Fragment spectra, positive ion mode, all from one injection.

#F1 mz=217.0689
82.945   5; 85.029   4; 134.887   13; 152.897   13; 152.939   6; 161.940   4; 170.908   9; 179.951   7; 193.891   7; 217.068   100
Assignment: Best ion formula, uncertain: C7H14NaO6+. A better scan would help confirm this. RT 0.7 min.

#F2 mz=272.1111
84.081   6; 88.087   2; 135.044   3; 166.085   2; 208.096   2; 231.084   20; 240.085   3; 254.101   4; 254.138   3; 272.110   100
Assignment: Best ion formula, uncertain: C10H19NNaO6+. RT 1.0 min.
Candidates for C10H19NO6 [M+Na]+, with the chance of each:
  Conagenin, CC(O)C(C)C(O)C(=O)NC(C)(CO)C(=O)O (0.14)
  something else (0.86)
Annotated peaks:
  m/z 84.081 C5H10N+
  m/z 135.044 C8H7O2+
  m/z 208.096 C9H15NNaO3+
  m/z 231.084 C8H16NaO6+
  m/z 240.085 C9H15NNaO5+
  m/z 254.101 C10H17NNaO5+
  m/z 272.110 C10H19NNaO6+ (precursor)

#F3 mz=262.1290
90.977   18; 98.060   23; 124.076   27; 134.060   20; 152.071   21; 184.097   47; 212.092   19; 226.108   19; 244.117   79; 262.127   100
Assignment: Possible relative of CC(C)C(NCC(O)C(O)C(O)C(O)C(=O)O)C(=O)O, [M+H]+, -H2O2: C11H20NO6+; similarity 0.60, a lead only. Formula candidates: C11H20NO6+ (score 0.96, explains 85%). The first would be C11H19NO6 as [M+H]+. Under C11H20NO6+: peaks explained: 244.117 C11H18NO5+, 226.108 C11H16NO4+, 212.092 C10H14NO4+, 184.097 C9H14NO3+, 152.071 C8H10NO2+, 134.060 C8H8NO+, 124.076 C7H10NO+, 98.060 C5H8NO+. Losses from the precursor: H2O to 244.117, 2 H2O to 226.108. RT 1.0 min.

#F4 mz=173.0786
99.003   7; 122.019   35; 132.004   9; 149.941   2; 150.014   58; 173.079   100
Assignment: Best ion formula, uncertain: C6H14NaO4+. A better scan would help confirm this. RT 1.0 min.

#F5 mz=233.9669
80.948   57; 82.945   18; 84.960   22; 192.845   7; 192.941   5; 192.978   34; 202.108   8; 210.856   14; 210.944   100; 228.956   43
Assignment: Likely inorganic or metal-containing ion. RT 0.6 min.

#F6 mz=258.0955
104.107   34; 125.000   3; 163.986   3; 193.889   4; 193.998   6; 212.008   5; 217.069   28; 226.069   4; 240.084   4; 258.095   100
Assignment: [M+Na]+ of C9H17NO6; probably Methyl 2-acetamido-2-deoxy-glucopyranoside, COC1OC(CO)C(O)C(O)C1NC(C)=O or a near isomer. Likely class: Organooxygen compounds. Another ion of the same compound would help confirm this. RT 0.7 min.
Annotated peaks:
  m/z 104.107 C5H14NO+
  m/z 217.069 C7H14NaO6+
  m/z 226.069 C8H13NNaO5+
  m/z 240.084 C9H15NNaO5+
  m/z 258.095 C9H17NNaO6+ (precursor)

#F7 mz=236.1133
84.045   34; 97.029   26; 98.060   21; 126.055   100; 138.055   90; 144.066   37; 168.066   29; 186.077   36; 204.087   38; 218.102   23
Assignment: [M+H]+ of C9H17NO6; probably Methyl 2-acetamido-2-deoxy-glucopyranoside, COC1OC(CO)C(O)C(O)C1NC(C)=O or a near isomer. RT 0.7 min.
Annotated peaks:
  m/z 84.045 C4H6NO+
  m/z 97.029 C5H5O2+
  m/z 98.060 C5H8NO+
  m/z 126.055 C6H8NO2+
  m/z 138.055 C7H8NO2+
  m/z 144.066 C6H10NO3+
  m/z 168.066 C8H10NO3+
  m/z 186.077 C8H12NO4+
  m/z 204.087 C8H14NO5+
  m/z 218.102 C9H16NO5+

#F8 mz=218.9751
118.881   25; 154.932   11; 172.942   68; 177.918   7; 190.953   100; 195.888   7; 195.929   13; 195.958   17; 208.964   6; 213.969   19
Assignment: Likely inorganic or metal-containing ion. RT 0.8 min.

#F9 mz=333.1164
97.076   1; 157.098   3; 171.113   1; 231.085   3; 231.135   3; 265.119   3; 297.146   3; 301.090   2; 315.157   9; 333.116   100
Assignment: Best ion formula, uncertain: C12H22NaO9+. A better scan would help confirm this. RT 0.9 min.

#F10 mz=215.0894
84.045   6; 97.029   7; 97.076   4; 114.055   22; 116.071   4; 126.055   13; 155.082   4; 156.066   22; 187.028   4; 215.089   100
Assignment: Best ion formula, uncertain: C8H16NaO5+. A better scan would help confirm this. RT 1.1 min.

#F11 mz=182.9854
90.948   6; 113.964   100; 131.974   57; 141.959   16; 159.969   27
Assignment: Likely inorganic or metal-containing ion. RT 1.4 min.

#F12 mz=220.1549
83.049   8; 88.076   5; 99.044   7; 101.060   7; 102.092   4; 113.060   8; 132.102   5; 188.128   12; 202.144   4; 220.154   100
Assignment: C10H22NO4+; most likely C10H21NO4 as [M+H]+. No structure assigned. RT 0.7 min.
Annotated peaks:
  m/z 83.049 C5H7O+
  m/z 88.076 C4H10NO+
  m/z 99.044 C5H7O2+
  m/z 101.060 C5H9O2+
  m/z 102.092 C5H12NO+
  m/z 113.060 C6H9O2+
  m/z 132.102 C6H14NO2+
  m/z 188.128 C9H18NO3+
  m/z 202.144 C10H20NO3+
  m/z 220.154 C10H22NO4+ (precursor)

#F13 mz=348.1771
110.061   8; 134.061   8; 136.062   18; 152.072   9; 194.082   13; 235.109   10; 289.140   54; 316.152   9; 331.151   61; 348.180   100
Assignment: Formula candidates: C14H26N3O7+ (score 0.87, explains 60%). The first would be C14H25N3O7 as [M+H]+. Under C14H26N3O7+: fragment formulas: 331.151 C14H23N2O7+, 316.152 C13H22N3O6+, 289.140 C12H21N2O6+, 235.109 C12H15N2O3+, 152.072 C8H10NO2+, 134.061 C8H8NO+, 110.061 C6H8NO+. Losses from the precursor: NH3 to 331.151, CH4O to 316.152. RT 0.9 min.

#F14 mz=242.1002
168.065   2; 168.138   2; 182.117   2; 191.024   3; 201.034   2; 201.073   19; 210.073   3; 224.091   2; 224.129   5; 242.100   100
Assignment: Best ion formula, uncertain: C9H17NNaO5+. A better scan would help confirm this. RT 1.2 min.
Annotated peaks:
  m/z 201.073 C7H14NaO5+
  m/z 210.073 C8H13NNaO4+
  m/z 242.100 C9H17NNaO5+ (precursor)

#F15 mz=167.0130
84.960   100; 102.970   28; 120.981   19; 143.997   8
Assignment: Likely inorganic or metal-containing ion. RT 1.2 min.

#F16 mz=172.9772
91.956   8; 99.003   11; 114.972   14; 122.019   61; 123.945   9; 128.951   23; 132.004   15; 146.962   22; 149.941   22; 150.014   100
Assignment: Likely inorganic or metal-containing ion. RT 0.8 min.

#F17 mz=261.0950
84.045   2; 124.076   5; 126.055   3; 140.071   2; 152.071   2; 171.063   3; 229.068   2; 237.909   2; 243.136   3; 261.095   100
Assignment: Best ion formula, uncertain: C9H18NaO7+. A better scan would help confirm this. RT 0.9 min.

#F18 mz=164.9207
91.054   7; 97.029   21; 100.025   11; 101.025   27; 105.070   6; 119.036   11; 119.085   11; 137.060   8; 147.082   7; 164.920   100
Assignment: Unassigned. RT 0.6 min.

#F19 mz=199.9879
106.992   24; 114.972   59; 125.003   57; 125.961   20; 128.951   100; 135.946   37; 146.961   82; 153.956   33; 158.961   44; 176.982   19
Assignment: Likely inorganic or metal-containing ion. RT 0.5 min.

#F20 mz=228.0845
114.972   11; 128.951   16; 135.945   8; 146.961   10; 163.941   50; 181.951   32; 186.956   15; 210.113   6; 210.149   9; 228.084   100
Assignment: Best ion formula, uncertain: C8H15NNaO5+. Another ion of the same compound would help confirm this. RT 1.1 min.

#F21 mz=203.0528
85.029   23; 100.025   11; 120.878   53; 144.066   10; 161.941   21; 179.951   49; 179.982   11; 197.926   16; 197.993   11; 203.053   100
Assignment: Ion formula C6H12NaO6+; adduct and structure open. A better scan would help confirm this. RT 0.7 min.

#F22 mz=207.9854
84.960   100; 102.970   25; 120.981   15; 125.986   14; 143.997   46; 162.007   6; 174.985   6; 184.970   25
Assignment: Likely inorganic or metal-containing ion. RT 0.6 min.

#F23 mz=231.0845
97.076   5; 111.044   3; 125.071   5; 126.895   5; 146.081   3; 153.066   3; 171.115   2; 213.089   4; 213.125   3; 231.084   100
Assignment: Ion formula C8H16NaO6+; adduct and structure open. A better scan would help confirm this. RT 0.7 min.

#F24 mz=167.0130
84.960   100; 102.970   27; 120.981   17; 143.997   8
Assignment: Likely inorganic or metal-containing ion. RT 0.6 min.

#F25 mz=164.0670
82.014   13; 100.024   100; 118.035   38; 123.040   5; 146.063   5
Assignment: Likely magnesium adduct ion: MgC6H10N3O+. RT 0.6 min.

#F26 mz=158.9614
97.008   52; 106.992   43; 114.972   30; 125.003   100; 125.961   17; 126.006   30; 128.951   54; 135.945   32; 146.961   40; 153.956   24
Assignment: Likely iron adduct ion: FeC3H5NO3+. A better scan would help confirm this. RT 0.5 min.

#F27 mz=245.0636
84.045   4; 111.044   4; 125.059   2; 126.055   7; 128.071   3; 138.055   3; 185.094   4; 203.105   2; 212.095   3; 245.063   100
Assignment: Low-mass fragments fit 138.055 C7H8NO2+, 126.055 C6H8NO2+, 84.045 C4H6NO+. RT 1.1 min.

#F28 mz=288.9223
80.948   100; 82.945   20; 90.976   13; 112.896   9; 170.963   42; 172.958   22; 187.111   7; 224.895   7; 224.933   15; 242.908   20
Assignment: Likely inorganic or metal-containing ion. RT 0.6 min.

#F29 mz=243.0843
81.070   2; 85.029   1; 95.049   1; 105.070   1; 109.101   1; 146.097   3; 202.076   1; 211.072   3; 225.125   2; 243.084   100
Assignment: Best ion formula, uncertain: C9H16NaO6+. Another ion of the same compound would help confirm this. RT 1.1 min.

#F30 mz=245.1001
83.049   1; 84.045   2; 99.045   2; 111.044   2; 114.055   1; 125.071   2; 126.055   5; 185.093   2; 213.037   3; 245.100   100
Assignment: Best ion formula, uncertain: C9H18NaO6+. A better scan would help confirm this. RT 0.9 min.

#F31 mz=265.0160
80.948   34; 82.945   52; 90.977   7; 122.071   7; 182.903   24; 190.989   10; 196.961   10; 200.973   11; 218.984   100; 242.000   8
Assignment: Likely inorganic or metal-containing ion. RT 0.6 min.

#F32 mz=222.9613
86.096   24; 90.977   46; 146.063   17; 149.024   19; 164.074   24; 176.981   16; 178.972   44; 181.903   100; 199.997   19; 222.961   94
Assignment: Likely inorganic or metal-containing ion. A better scan would help confirm this. RT 0.6 min.

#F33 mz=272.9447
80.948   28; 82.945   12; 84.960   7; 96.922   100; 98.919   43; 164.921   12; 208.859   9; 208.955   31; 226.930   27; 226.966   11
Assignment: Likely inorganic or metal-containing ion. RT 0.6 min.

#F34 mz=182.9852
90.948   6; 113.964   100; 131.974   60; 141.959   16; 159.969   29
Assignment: Likely inorganic or metal-containing ion. RT 0.5 min.

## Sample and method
Source given for the study: environmental samples
Acquired on: Q Exactive
This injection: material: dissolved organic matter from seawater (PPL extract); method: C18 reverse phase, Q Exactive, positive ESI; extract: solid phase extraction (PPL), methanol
Title: Lab ETNP 2017 and 2018
Tags: DOM, marine metabolomes
MassIVE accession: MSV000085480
